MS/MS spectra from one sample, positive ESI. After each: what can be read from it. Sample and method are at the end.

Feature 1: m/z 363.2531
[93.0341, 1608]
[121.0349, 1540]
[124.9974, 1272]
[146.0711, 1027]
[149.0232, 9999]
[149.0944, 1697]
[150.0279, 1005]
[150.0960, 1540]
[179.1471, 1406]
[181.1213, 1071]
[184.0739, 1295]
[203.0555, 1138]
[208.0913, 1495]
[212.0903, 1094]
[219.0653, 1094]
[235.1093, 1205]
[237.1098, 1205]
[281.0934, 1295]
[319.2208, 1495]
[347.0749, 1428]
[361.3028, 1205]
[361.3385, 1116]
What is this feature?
Composition C22H35O4+; not identified further. Much of the strong signal is not assigned to this ion. Observed at 9.4 min.

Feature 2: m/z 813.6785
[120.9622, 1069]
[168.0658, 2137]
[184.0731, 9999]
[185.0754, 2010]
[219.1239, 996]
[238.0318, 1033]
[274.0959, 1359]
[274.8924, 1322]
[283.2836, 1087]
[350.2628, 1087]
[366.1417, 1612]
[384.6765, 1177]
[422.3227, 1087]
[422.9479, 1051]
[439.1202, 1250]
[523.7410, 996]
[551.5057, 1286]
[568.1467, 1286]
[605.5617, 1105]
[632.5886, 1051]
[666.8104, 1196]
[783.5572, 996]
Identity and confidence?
Ion formula probably C47H94N2O6P+. A better scan would help confirm this. Observed at 7.9 min.
Fragment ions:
184.0731: C5H15NO4P+
168.0658: C8H10NO3+

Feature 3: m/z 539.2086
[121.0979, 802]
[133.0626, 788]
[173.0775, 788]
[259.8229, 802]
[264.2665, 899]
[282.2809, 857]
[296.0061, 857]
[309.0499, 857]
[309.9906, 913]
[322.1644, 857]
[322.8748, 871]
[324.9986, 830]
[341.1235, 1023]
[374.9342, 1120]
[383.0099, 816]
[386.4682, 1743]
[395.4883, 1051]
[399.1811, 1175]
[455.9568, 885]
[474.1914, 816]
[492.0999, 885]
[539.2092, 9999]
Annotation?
Ion formula probably C26H35O12+. This spectrum alone may not be enough to confirm it. Observed at 5.8 min.

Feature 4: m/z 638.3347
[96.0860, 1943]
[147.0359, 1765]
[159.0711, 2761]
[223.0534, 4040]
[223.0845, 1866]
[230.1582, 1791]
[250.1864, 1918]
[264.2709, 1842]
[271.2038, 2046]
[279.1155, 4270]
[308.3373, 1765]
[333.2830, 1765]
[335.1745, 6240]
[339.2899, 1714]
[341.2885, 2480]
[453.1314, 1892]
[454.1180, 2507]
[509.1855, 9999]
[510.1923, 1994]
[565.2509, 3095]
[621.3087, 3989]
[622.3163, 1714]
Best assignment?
Precursor loses NH3 to 621.3087. No confident formula. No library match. Observed at 10.0 min.

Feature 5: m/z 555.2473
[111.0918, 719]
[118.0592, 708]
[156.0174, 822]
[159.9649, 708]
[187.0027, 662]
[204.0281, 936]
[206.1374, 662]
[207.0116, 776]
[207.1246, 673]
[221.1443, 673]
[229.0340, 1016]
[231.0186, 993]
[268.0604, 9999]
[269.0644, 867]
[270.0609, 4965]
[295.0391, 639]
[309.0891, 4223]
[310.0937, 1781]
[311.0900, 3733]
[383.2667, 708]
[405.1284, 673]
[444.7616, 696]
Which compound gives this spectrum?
Small ions: 111.0918 C6H11N2+. No confident formula. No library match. Observed at 13.2 min.

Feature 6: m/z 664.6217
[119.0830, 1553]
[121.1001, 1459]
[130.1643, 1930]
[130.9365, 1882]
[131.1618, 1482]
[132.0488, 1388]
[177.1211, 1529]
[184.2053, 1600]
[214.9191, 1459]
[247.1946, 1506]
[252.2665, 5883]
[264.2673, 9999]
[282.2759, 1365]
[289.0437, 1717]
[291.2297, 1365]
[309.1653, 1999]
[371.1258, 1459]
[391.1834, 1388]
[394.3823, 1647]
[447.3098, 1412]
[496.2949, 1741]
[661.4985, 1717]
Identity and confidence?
A weak lead: Cer 42:2;O3, C42H81NO4, [M+H]+. Much of the strong signal is not assigned to this ion. Observed at 11.9 min.

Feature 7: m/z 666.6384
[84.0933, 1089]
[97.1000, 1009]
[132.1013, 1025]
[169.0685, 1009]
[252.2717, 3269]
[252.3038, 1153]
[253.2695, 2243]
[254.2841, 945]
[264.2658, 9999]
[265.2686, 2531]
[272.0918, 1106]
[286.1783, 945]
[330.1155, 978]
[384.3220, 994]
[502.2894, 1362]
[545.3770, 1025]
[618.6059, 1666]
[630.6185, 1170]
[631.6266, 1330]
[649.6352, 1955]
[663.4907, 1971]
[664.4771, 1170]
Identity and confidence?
Ion formula probably C42H84NO4+. Much of the strong signal is not assigned to this ion. Observed at 11.0 min.

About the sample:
Sample origin: Pseudomonas aeruginosa
Instrument: maXis
Run details: strain: PACF09; treatment: no bicarbonate (control)
Title: Bicarbonate and Pseudomonas 3D
Keywords: 3D Microbial culture
MassIVE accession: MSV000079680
